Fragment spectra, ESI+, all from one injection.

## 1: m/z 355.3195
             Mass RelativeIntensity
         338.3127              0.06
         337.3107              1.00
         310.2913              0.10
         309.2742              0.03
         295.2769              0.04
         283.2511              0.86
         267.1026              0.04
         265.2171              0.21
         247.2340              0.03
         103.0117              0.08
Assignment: Ion formula probably C22H43O3+. RT 1988 s.

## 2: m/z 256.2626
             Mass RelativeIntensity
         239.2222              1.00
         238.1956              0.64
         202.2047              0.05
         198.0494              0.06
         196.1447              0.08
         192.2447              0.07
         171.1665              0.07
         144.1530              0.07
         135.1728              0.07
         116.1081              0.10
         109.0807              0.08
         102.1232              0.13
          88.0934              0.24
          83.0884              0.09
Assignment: Ion formula probably C16H34NO+. May be an in-source fragment. RT 2018 s.

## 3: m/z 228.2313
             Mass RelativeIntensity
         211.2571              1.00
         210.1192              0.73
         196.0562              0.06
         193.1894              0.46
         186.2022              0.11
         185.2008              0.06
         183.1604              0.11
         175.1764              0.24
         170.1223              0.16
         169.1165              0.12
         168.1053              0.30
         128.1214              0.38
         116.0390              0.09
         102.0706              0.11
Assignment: Ion formula probably C14H30NO+. This scan alone may not settle the call. Much of the strong signal is not assigned to this ion. RT 2001 s.

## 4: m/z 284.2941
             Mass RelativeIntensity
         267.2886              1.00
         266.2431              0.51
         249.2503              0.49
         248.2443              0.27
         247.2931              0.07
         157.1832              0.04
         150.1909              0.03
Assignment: Ion formula probably C18H38NO+. This scan alone may not settle the call. Much of the strong signal is not assigned to this ion. RT 1994 s.

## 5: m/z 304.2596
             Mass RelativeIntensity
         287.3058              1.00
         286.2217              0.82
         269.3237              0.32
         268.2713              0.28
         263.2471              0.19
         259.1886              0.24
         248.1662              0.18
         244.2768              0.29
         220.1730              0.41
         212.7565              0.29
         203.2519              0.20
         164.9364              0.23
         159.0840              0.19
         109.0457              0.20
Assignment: The ion is C18H35NNaO+. This ion alone may not settle the call. Much of the strong signal is not assigned to this ion. RT 2033 s.

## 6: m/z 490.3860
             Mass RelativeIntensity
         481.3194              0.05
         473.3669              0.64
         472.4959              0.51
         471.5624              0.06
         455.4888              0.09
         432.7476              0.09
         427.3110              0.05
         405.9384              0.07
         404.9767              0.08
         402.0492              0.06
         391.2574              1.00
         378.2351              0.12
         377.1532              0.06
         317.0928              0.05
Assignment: Ion formula probably C30H52NO4+. RT 1947 s.

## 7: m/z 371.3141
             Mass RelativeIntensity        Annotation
         353.0435              0.03
         329.3245              0.04
         329.0071              0.11
         310.9966              0.10
         268.9493              0.08
         195.0358              1.00
         147.0651              0.16        C6H11O4+
         129.0544              0.84         C6H9O3+
         116.9676              0.12
         111.0437              0.65         C6H7O2+
         101.0594              0.26         C5H9O2+
          97.1008              0.03
Assignment: The ion is C22H43O4+. Class: Fatty Acyls. RT 2001 s.

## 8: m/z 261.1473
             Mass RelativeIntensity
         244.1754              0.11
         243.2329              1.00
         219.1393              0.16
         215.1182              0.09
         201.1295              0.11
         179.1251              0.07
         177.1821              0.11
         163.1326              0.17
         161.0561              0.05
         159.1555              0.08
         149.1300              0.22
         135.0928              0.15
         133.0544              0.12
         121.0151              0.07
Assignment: Ion formula probably C16H21O3+. This scan alone may not settle the call. Much of the strong signal is not assigned to this ion. RT 1954 s.

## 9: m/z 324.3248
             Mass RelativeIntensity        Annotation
         324.3255              1.00       precursor
         307.2992              0.28        C21H39O+
         289.2888              0.29         C21H37+
         163.1481              0.06         C12H19+
         149.1323              0.09         C11H17+
         142.1225              0.06        C8H16NO+
         135.1167              0.09         C10H15+
         128.1068              0.07        C7H14NO+
         121.1011              0.06          C9H13+
         114.0911              0.09        C6H12NO+
         111.1166              0.09          C8H15+
         109.1009              0.07          C8H13+
          97.1008              0.12          C7H13+
          95.0852              0.08          C7H11+
Assignment: Ion C21H42NO+, likely [M+H]+ of C21H41NO; structure open. Class: Fatty Acyls. RT 2020 s.

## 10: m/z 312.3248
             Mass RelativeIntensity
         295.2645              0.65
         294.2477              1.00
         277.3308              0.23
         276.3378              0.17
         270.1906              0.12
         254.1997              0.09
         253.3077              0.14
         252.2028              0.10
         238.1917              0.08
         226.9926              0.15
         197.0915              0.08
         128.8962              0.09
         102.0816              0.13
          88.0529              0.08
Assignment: The ion is C20H42NO+. This scan alone may not settle the call. RT 2029 s.

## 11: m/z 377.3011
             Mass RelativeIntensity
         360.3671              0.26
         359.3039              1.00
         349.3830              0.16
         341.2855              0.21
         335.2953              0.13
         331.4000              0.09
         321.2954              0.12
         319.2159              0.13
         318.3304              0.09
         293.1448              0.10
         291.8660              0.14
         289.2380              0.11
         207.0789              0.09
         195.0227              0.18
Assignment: Ion formula probably C20H37N6O+. This scan alone may not settle the call. RT 1987 s.

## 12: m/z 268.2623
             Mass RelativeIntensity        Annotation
         268.2630              1.00       precursor
         251.2365              0.21        C17H31O+
         237.9207              0.05
         233.2262              0.18         C17H29+
         227.9251              0.07
         163.1480              0.03
         149.1322              0.04
         135.1165              0.04         C10H15+
         128.1067              0.04        C7H14NO+
         114.0910              0.04        C6H12NO+
         111.1165              0.03          C8H15+
         109.1009              0.03          C8H13+
          97.1007              0.05          C7H13+
          95.0851              0.03          C7H11+
Assignment: Probably FA 17:1 amide, C17H33NO, as [M+H]+. RT 1997 s.

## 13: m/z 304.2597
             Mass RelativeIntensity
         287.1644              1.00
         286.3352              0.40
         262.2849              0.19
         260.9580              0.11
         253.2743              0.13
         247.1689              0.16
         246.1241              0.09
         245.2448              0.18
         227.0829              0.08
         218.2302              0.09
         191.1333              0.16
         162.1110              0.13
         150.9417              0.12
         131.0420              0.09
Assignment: Ion formula probably C18H35NNaO+. This ion alone may not settle the call. Much of the strong signal is not assigned to this ion. RT 1971 s.

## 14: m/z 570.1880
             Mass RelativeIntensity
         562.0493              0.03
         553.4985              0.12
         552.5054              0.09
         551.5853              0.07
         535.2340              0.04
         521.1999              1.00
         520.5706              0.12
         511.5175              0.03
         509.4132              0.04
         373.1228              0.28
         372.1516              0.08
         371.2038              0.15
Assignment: Ion formula probably C28H32N3O8S+. RT 2024 s.

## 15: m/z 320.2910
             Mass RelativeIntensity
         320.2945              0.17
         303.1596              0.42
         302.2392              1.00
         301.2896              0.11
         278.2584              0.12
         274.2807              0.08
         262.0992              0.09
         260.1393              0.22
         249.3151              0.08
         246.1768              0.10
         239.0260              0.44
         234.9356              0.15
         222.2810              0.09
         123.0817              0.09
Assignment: Ion formula probably C19H39NNaO+. This ion alone may not settle the call. Much of the strong signal is not assigned to this ion. RT 1975 s.

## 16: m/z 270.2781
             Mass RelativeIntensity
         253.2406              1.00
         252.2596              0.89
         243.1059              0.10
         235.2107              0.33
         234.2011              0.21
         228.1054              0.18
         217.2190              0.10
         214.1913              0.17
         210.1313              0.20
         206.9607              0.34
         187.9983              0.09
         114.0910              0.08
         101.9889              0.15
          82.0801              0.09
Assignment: Ion formula probably C17H36NO+. Much of the strong signal is not assigned to this ion. RT 1985 s.

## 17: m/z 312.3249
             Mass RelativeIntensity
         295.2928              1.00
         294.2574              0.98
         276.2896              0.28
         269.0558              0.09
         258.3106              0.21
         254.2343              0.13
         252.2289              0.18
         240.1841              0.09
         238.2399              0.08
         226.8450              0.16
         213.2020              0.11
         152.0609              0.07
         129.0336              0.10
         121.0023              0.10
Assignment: Ion formula probably C20H42NO+. This scan alone may not settle the call. RT 1970 s.

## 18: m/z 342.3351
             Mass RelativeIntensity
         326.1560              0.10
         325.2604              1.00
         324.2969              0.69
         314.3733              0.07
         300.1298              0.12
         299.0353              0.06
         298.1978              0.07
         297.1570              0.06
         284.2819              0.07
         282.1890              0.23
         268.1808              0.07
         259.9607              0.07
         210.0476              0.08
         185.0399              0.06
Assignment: The ion is C21H44NO2+. This scan alone may not settle the call. Much of the strong signal is not assigned to this ion. RT 1955 s.

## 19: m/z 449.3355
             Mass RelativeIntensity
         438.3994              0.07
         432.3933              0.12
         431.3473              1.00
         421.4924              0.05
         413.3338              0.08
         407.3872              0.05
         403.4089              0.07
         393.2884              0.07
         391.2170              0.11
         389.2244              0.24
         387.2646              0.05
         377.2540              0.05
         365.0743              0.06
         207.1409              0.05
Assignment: Ion formula probably C26H45N2O4+. This scan alone may not settle the call. Much of the strong signal is not assigned to this ion. RT 1993 s.

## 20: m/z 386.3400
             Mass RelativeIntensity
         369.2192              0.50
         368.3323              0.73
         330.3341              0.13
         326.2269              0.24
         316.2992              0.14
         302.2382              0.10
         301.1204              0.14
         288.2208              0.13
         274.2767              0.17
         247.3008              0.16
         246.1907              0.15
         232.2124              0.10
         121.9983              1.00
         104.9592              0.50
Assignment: The ion is C26H44NO+. This scan alone may not settle the call. RT 2004 s.

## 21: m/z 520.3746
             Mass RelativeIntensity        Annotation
         520.3740              0.25       precursor
         502.3651              0.23     C27H53NO5P+
         446.3388              0.14     C24H49NO4P+
         366.3724              0.47       C24H48NO+
         348.3620              1.00        C24H46N+
         227.2112              0.05
         211.1886              0.06
         210.1852              0.12       C13H24NO+
         155.0102              0.05        C3H8O5P+
Assignment: Probably LPC O-19:2, C27H54NO6P, as [M+H]+. RT 1994 s.

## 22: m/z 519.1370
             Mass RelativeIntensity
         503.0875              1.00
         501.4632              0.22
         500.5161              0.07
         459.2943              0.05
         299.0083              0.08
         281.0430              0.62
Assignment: Likely siloxane background ion. This scan alone may not settle the call. RT 2031 s.

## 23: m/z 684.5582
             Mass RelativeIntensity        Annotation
         538.3234              0.03
         355.0681              0.04
         341.0182              0.06
         177.1118              0.30
         133.0856              1.00
         131.0704              0.04
         128.9533              0.05
         117.0905              0.10        C6H13O2+
         111.1164              0.05          C8H15+
          97.1008              0.09          C7H13+
Assignment: Tentatively CCCCCCCCCCCCCCCCCCOCCOCCOCCOCCOCCOCCOCCOCCOCCO or a related isomer (C36H74O10, [M+NH4]+). Class: Organooxygen compounds. RT 1975 s.
Structure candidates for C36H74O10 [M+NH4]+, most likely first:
- CCCCCCCCCCCCCCCCCCOCCOCCOCCOCCOCCOCCOCCOCCOCCO: 0.62
- something else: 0.38

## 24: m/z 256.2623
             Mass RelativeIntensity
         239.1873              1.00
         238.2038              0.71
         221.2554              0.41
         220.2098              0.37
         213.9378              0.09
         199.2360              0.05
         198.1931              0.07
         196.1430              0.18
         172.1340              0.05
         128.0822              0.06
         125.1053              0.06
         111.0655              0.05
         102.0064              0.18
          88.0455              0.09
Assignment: Ion formula probably C16H34NO+. Much of the strong signal is not assigned to this ion. RT 1950 s.

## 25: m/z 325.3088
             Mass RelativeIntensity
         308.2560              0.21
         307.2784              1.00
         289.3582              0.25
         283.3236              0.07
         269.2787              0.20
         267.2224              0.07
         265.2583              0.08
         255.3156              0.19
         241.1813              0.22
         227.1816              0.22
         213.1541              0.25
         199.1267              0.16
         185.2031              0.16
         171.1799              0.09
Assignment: Ion formula probably C21H41O2+. This scan alone may not settle the call. Much of the strong signal is not assigned to this ion. RT 1959 s.

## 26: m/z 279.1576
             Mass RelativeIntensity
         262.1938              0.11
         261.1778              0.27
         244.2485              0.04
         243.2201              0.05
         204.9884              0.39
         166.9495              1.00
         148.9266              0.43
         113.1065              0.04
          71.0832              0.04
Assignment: The ion is C16H23O4+. This scan alone may not settle the call. Much of the strong signal is not assigned to this ion. RT 1942 s.

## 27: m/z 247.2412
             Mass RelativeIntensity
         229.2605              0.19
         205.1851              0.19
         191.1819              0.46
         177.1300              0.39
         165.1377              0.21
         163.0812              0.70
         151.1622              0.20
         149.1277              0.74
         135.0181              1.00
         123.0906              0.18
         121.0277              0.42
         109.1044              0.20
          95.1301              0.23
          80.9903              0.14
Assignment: The ion is C18H31+. This scan alone may not settle the call. Much of the strong signal is not assigned to this ion. RT 2015 s.

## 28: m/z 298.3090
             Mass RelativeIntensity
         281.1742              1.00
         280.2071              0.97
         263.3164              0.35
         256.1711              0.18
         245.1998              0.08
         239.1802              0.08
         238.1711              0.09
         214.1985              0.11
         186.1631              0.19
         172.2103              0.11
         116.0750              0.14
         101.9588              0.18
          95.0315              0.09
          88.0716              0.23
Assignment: Ion formula probably C19H40NO+. RT 1967 s.

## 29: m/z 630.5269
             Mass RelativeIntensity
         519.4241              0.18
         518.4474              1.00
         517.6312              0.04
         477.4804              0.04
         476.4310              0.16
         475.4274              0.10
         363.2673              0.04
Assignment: Likely inorganic or metal-containing ion. This scan alone may not settle the call. RT 1997 s.

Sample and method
Species: Homo sapiens
Instrument: LTQ Orbitrap Velos
Study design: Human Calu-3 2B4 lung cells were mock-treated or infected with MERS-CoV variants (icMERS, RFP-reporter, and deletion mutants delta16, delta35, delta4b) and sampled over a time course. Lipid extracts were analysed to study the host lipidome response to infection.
Material: Calu-3 2B4 cells
Treatment: MERS-CoV delta35 mutant infection
Time: 3 hours
Method: lipidomics, positive mode
Title: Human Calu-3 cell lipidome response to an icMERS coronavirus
